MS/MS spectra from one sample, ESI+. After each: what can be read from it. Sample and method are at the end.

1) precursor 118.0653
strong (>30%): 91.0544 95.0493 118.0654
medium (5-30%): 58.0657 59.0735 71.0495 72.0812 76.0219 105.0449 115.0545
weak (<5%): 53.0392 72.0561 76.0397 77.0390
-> Composition C8H8N+; not identified further. Observed at 166 s.

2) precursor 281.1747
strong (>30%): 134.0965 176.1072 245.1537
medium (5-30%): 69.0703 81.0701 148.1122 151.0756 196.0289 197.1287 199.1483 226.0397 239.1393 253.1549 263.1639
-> Composition C16H25O4+; not identified further. Much of the strong signal is not assigned to this ion. Observed at 167 s.

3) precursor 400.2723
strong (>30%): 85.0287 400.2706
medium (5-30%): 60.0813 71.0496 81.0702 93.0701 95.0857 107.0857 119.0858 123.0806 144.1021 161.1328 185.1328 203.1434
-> A weak lead: CAR 14:2;O2, C21H37NO6, [M+H]+. Estimated probability 0.54. Observed at 170 s.
Peak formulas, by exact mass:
  60.0813: C3H10N+
  71.0496: C4H7O+
  81.0702: C6H9+
  85.0287: C4H5O2+
  93.0701: C7H9+
  95.0857: C7H11+
  107.0857: C8H11+
  119.0858: C9H11+
  123.0806: C8H11O+
  144.1021: C7H14NO2+
  161.1328: C12H17+
  185.1328: C14H17+
  203.1434: C14H19O+
  400.2706: precursor

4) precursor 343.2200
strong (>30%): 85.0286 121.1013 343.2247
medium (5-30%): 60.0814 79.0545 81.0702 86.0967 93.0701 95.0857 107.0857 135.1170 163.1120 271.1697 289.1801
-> Small ions: 135.1170 C10H15+, 107.0857 C8H11+, 95.0857 C7H11+, 93.0701 C7H9+, 86.0967 C5H12N+, 85.0286 C4H5O2+, 81.0702 C6H9+, 79.0545 C6H7+, 60.0814 C3H10N+. No formula scored well. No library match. Observed at 172 s.

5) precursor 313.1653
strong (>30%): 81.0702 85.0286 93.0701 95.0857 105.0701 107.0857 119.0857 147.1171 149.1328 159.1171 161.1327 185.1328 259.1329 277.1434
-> C16H25O6+; most likely C16H24O6 as [M+H]+. No structure assigned. Estimated probability 0.75. Observed at 174 s.
Peak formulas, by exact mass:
  81.0702: C6H9+
  85.0286: C4H5O2+
  93.0701: C7H9+
  95.0857: C7H11+
  105.0701: C8H9+
  107.0857: C8H11+
  119.0857: C9H11+
  147.1171: C11H15+
  149.1328: C11H17+
  159.1171: C12H15+
  161.1327: C12H17+
  185.1328: C14H17+
  259.1329: C16H19O3+ (3 H2O lost)
  277.1434: C16H21O4+ (2 H2O lost)

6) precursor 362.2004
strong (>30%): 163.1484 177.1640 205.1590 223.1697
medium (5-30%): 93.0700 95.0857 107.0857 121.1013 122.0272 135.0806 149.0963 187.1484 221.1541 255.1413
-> C17H32NO5S+; most likely C17H31NO5S as [M+H]+. No structure assigned. Estimated probability 0.90. Observed at 176 s.
Peak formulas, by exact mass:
  93.0700: C7H9+
  95.0857: C7H11+
  107.0857: C8H11+
  122.0272: C3H8NO2S+
  135.0806: C9H11O+
  149.0963: C10H13O+
  163.1484: C12H19+
  177.1640: C13H21+
  187.1484: C14H19+
  205.1590: C14H21O+
  221.1541: C14H21O2+
  223.1697: C14H23O2+
  255.1413: C14H23O2S+

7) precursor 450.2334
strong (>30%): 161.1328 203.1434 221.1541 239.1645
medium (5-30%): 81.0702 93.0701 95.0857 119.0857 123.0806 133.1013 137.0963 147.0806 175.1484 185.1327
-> C20H36NO10+; most likely C20H32O10 as [M+NH4]+. No structure assigned. This scan alone may not settle the call. Estimated probability 0.75. Observed at 179 s.
Peak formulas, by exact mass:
  81.0702: C6H9+
  93.0701: C7H9+
  95.0857: C7H11+
  119.0857: C9H11+
  123.0806: C8H11O+
  137.0963: C9H13O+
  147.0806: C10H11O+
  161.1328: C12H17+
  175.1484: C13H19+
  185.1327: C14H17+
  203.1434: C14H19O+
  221.1541: C14H21O2+
  239.1645: C14H23O3+

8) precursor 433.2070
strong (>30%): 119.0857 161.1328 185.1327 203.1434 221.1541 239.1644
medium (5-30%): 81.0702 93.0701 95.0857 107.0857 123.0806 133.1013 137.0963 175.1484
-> C20H33O10+; most likely C20H32O10 as [M+H]+. No structure assigned. Estimated probability 0.83. Observed at 179 s.
Peak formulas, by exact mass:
  81.0702: C6H9+
  93.0701: C7H9+
  95.0857: C7H11+
  107.0857: C8H11+
  119.0857: C9H11+
  123.0806: C8H11O+
  137.0963: C9H13O+
  161.1328: C12H17+
  175.1484: C13H19+
  185.1327: C14H17+
  203.1434: C14H19O+
  221.1541: C14H21O2+
  239.1644: C14H23O3+

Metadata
Sample origin: Homo sapiens
Mass spectrometer: Q Exactive
Material: urine
Extract: methanol
Method: C18 positive ESI, Q Exactive
Clinical group: healthy
Project: Amerindians UrbanizationGradient
